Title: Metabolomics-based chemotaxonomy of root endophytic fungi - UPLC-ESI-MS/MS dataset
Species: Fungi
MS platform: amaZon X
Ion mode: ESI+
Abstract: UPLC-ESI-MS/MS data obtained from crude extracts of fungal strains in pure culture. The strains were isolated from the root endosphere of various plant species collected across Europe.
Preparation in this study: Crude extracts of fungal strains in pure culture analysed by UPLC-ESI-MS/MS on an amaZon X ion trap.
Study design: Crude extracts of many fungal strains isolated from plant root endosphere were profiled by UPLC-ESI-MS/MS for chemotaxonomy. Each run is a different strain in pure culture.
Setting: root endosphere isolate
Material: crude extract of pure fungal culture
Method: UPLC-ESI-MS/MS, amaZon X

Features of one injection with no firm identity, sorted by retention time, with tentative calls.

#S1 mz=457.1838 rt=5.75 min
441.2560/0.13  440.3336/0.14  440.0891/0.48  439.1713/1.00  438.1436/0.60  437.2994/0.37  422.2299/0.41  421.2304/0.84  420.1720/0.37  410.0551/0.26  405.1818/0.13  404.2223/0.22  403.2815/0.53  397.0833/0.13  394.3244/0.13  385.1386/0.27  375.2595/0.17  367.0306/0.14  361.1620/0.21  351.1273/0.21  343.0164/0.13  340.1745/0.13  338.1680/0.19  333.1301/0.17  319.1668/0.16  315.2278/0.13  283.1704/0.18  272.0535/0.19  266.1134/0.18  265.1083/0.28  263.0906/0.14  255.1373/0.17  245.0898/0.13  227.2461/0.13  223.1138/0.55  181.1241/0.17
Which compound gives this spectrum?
Tentative composition C23H30NaO8+. Some main peaks are unassigned, so the spectrum may be mixed.

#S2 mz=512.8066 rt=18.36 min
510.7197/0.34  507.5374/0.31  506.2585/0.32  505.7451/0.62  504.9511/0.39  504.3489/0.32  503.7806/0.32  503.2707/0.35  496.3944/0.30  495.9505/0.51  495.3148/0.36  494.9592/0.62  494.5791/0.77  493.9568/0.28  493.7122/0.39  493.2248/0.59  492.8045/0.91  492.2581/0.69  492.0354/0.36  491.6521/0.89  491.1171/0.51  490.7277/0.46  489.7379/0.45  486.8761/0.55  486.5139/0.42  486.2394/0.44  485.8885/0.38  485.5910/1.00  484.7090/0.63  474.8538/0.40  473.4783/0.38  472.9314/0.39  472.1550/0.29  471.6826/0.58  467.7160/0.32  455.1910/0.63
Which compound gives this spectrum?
Likely inorganic or metal-containing ion. Confidence 0.65.

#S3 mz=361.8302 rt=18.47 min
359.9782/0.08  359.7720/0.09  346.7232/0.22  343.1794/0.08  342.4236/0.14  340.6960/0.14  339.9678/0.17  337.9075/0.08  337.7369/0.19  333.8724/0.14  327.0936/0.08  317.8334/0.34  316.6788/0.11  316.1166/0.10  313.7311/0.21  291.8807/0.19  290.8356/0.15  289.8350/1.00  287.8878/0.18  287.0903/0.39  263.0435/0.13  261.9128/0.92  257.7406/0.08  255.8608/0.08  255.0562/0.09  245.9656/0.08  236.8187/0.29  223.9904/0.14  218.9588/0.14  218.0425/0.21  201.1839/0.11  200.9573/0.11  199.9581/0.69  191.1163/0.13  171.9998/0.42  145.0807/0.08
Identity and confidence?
Likely inorganic or metal-containing ion. Confidence 0.65.

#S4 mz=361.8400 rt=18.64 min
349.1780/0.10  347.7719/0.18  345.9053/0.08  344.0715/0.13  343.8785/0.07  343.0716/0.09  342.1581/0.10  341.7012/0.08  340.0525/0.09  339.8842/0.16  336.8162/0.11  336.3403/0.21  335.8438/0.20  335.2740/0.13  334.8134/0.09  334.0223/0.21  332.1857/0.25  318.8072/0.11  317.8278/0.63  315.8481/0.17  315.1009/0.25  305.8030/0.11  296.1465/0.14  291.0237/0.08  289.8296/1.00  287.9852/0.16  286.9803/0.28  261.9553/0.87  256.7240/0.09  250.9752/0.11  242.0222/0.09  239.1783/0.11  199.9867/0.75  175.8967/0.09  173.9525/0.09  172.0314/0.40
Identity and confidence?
Likely inorganic or metal-containing ion. Confidence 0.65.
